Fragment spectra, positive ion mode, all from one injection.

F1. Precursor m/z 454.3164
55.055 10 C4H7+
57.071 16 C4H9+
67.055 14 C5H7+
69.071 9 C5H9+
80.948 8
81.070 26 C6H9+
83.086 10 C6H11+
95.086 24 C7H11+
109.102 14 C8H13+
137.059 16 C8H9O2+
139.076 16 C8H11O2+
151.076 14 C9H11O2+
153.055 15 C8H9O3+
167.070 39 C9H11O3+
183.065 96 C9H11O4+
201.090 8 C13H13O2+
207.102 18 C12H15O3+
215.107 9 C14H15O2+
219.174 26 C15H23O+
225.075 27 C11H13O5+
233.117 13 C14H17O3+
235.133 22 C14H19O3+
299.201 19
299.259 22 C18H35O3+
313.217 19
331.227 100
396.184 28
439.203 13
Assignment: Ion formula probably C25H44NO6+. Collision energy 27.5.

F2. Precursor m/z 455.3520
55.055 9 C4H7+
67.055 16 C5H7+
69.071 49 C5H9+
79.055 10 C6H7+
81.071 16 C6H9+
91.055 11 C7H7+
93.070 34 C7H9+
95.086 18 C7H11+
105.070 9 C8H9+
107.086 25 C8H11+
109.101 14 C8H13+
119.086 8 C9H11+
121.101 10 C9H13+
125.060 19 C7H9O2+
133.102 7 C10H13+
135.080 6 C9H11O+
135.117 14 C10H15+
137.060 7 C8H9O2+
145.101 6 C11H13+
153.055 72 C8H9O3+
177.091 8 C11H13O2+
179.106 16 C11H15O2+
193.086 7 C11H13O3+
319.227 9 C20H31O3+
387.289 47 C25H39O3+ (loss of C5H8)
409.347 8 C29H45O+ (loss of CH2O2)
437.342 32 C30H45O2+ (loss of H2O)
455.352 100 C30H47O3+ (precursor)
Assignment: C30H47O3+; most likely C30H46O3 as [M+H]+. No structure assigned. Collision energy 27.5.

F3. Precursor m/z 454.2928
55.055 15 C4H7+
57.034 8 C3H5O+
57.071 9 C4H9+
67.055 15 C5H7+
69.071 26 C5H9+
71.086 6 C5H11+
79.055 5 C6H7+
81.071 17 C6H9+
83.086 20 C6H11+
93.070 9 C7H9+
95.086 17 C7H11+
97.102 10 C7H13+
98.985 27 H4O4P+
107.086 5 C8H11+
109.102 7 C8H13+
121.101 8 C9H13+
135.117 7 C10H15+
155.010 26 C3H8O5P+
247.242 3
265.253 12 C18H33O+
339.289 100
340.293 4
Assignment: The ion is C21H45NO7P+. Collision energy 27.5.

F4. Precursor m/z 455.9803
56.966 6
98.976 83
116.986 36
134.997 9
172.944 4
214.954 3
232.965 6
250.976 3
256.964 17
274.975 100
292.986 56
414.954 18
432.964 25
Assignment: Likely inorganic or metal-containing ion. Collision energy 27.5.

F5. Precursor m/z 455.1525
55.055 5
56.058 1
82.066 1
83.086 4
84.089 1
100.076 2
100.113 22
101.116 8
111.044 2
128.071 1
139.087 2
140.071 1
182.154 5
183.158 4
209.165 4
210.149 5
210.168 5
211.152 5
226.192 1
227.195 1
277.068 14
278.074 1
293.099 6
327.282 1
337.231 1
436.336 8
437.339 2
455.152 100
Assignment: Losses from the precursor: C6H10O5 to 293.099. By mass alone: 139.087 C7H11N2O+, 128.071 C6H10NO2+, 111.044 C6H7O2+, 100.113 C6H14N+, 100.076 C5H10NO+. Collision energy 27.5.

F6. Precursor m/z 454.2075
55.055 5 C4H7+
79.055 4
81.034 5 C5H5O+
81.071 3
82.066 20 C5H8N+
91.055 52 C7H7+
95.086 4
96.081 16 C6H10N+
123.081 3
124.076 48 C7H10NO+
133.102 4
142.086 100 C7H12NO2+
143.107 5 C8H15O2+
153.128 3
202.108 9 C9H16NO4+
232.134 4 C14H18NO2+
243.123 3
268.119 4
328.140 3
346.149 19 C15H24NO8+
454.208 50 C22H32NO9+ (precursor)
Assignment: Ion formula probably C22H32NO9+. Collision energy 27.5.

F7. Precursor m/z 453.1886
81.070 2 C6H9+
83.086 1 C6H11+
93.070 1 C7H9+
95.086 3 C7H11+
100.113 2
105.070 2 C8H9+
107.086 2 C8H11+
109.101 1 C8H13+
119.086 3 C9H11+
121.101 2 C9H13+
131.085 1 C10H11+
133.101 2 C10H13+
135.117 2 C10H15+
143.086 1 C11H11+
145.101 2 C11H13+
157.101 2 C12H13+
159.117 2 C12H15+
161.132 1 C12H17+
173.132 1 C13H17+
185.133 2 C14H17+
187.148 2 C14H19+
189.164 1 C14H21+
191.180 2 C14H23+
199.148 2 C15H19+
201.164 1 C15H21+
407.332 1
435.326 2
453.188 100 C24H30NaO7+ (precursor)
Assignment: Ion formula probably C24H30NaO7+. Collision energy 27.5.

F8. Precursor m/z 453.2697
71.050 21 C4H7O+
81.071 23 C6H9+
82.066 22
85.029 15 C4H5O2+
91.055 65 C7H7+
93.070 20 C7H9+
95.086 12 C7H11+
96.081 14
105.070 30 C8H9+
107.086 26 C8H11+
109.102 16 C8H13+
121.101 61 C9H13+
124.076 49
125.096 37 C8H13O+
133.101 73 C10H13+
142.086 100
143.107 87 C8H15O2+
147.117 12 C11H15+
151.112 12 C10H15O+
159.117 13 C12H15+
189.164 26 C14H21+
201.165 12 C15H21+
207.175 14 C14H23O+
219.174 40 C15H23O+
237.185 33 C15H25O2+
255.195 27 C15H27O3+
273.205 12
346.150 22
Assignment: C21H41O10+; most likely C21H40O10 as [M+H]+. No structure assigned. Collision energy 27.5.

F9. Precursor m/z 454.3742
57.071 31 C4H9+
71.086 21 C5H11+
73.066 7 C4H9O+
85.102 21 C6H13+
87.045 3
89.060 100 C4H9O2+
99.117 4 C7H15+
133.086 50 C6H13O3+
155.179 4 C11H23+
177.112 19 C8H17O4+
195.123 4
199.205 4
243.232 7 C15H31O2+
283.175 28 C12H27O7+
437.347 30 C23H49O7+ (loss of NH3)
Assignment: [M+NH4]+ of C23H48O7; a weak lead is CCCCCCCCCCCOCCOCCOCCOCCOCCOCCO or something close to it. Likely class: Organooxygen compounds. Collision energy 27.5.
Chance of each structure for C23H48O7 [M+NH4]+: CCCCCCCCCCCOCCOCCOCCOCCOCCOCCO: 0.66; not listed: 0.34

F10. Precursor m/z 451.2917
70.066 100 C4H8N+
112.087 18 C5H10N3+
407.302 9 C22H39N4O3+ (loss of CO2)
Assignment: C23H39N4O5+; most likely C23H38N4O5 as [M+H]+. No structure assigned. Collision energy 27.5.

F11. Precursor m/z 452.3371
55.055 26 C4H7+
57.071 41 C4H9+
67.055 37 C5H7+
81.071 57 C6H9+
89.060 100
95.086 39 C7H11+
104.071 57 C4H10NO2+
119.993 21 C2H2NO5+
133.086 31
145.123 28 C8H17O2+
155.070 59 C8H11O3+
163.133 35 C8H19O3+
193.087 23
195.888 24
235.096 31 C13H15O4+
239.148 29
337.274 60 C21H37O3+
348.032 28
364.003 26
421.759 28
Assignment: Ion formula probably C26H46NO5+. Collision energy 27.5.

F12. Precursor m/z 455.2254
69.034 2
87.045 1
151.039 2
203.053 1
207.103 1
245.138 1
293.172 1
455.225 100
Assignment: Losses from the precursor: C6H10O5 to 293.172. By mass alone: 87.045 C4H7O2+. Collision energy 27.5.

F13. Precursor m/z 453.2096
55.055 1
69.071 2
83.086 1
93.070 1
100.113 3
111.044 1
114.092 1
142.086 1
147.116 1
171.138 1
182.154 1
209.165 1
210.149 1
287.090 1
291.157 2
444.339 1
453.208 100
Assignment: Losses from the precursor: C6H10O5 to 291.157. By mass alone: 171.138 C10H19O2+, 142.086 C7H12NO2+, 114.092 C6H12NO+, 111.044 C6H7O2+, 100.113 C6H14N+, 93.070 C7H9+, 83.086 C6H11+. Collision energy 27.5.

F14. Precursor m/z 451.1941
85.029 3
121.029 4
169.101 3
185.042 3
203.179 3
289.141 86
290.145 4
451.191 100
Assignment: Losses from the precursor: C6H10O5 to 289.141. Candidate ion formulas, none certain: C21H32NaO9+, score 0.27. Collision energy 27.5.

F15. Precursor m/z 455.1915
69.034 12 C4H5O+
79.055 9 C6H7+
81.034 3
83.050 6 C5H7O+
85.029 5 C4H5O2+
91.055 3
103.055 3
105.071 8 C8H9+
107.086 9 C8H11+
119.086 4
121.065 6 C8H9O+
121.101 4 C9H13+
127.039 4 C6H7O3+
131.086 4
133.065 100 C9H9O+
133.101 4 C10H13+
135.081 7 C9H11O+
147.117 4 C11H15+
161.096 3
163.112 4 C11H15O+
173.133 5 C13H17+
189.127 26 C13H17O+
191.143 53 C13H19O+
207.138 20 C13H19O2+
Assignment: Ion formula probably C22H31O10+. Collision energy 27.5.

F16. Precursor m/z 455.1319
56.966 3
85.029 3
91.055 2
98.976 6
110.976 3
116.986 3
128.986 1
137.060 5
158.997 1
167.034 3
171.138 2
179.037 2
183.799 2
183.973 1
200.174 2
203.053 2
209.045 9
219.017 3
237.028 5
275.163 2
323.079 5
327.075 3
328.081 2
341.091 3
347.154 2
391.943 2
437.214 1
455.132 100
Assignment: By mass alone: 171.138 C10H19O2+, 137.060 C8H9O2+. Collision energy 27.5.

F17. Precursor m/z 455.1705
93.070 8 C7H9+
111.008 3
121.101 5 C9H13+
139.039 100 C7H7O3+
151.039 9 C8H7O3+
163.039 11 C9H7O3+
205.049 5 C11H9O4+
289.071 26 C15H13O6+
Assignment: Ion formula probably C25H27O8+. Collision energy 27.5.

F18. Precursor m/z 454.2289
69.034 24 C4H5O+
71.050 31 C4H7O+
81.034 26 C5H5O+
81.070 42 C6H9+
85.029 58 C4H5O2+
87.008 33 C3H3O3+
91.055 15 C7H7+
93.071 29 C7H9+
95.086 23 C7H11+
97.029 24 C5H5O2+
97.048 17
105.019 40 C3H5O4+
107.086 15 C8H11+
109.029 18 C6H5O2+
123.081 32 C8H11O+
127.039 42 C6H7O3+
135.117 32 C10H15+
145.050 17 C6H9O4+
151.076 22 C9H11O2+
153.127 100 C10H17O+
157.068 25
169.068 14
243.123 19 C12H19O5+
253.097 15
301.111 20
302.114 24
313.118 22
436.187 14
Assignment: Ion formula probably C19H36NO11+. Collision energy 27.5.

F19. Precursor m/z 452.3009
55.055 7 C4H7+
57.071 11 C4H9+
67.055 11 C5H7+
69.071 7 C5H9+
71.086 7 C5H11+
81.071 7 C6H9+
83.086 7 C6H11+
89.060 59
95.086 7 C7H11+
111.044 17 C6H7O2+
123.044 22 C7H7O2+
133.065 10 C9H9O+
133.086 27
139.039 100 C7H7O3+
153.055 7 C8H9O3+
155.034 24 C7H7O4+
161.060 16 C10H9O2+
163.075 6 C10H11O2+
165.055 18 C9H9O3+
167.070 15 C9H11O3+
175.076 9 C11H11O2+
179.070 45 C10H11O3+
239.149 52 C10H23O6+
305.247 9 C20H33O2+
315.231 12 C21H31O2+
333.242 83 C21H33O3+
334.244 7
375.252 10
Assignment: Ion formula probably C25H42NO6+. Collision energy 27.5.

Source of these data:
Species named by the depositors: Ardisia japonica
MS platform: Q Exactive
Title: Reference metabolome of Ardisia japonica, several tissues, redundant spectra removed
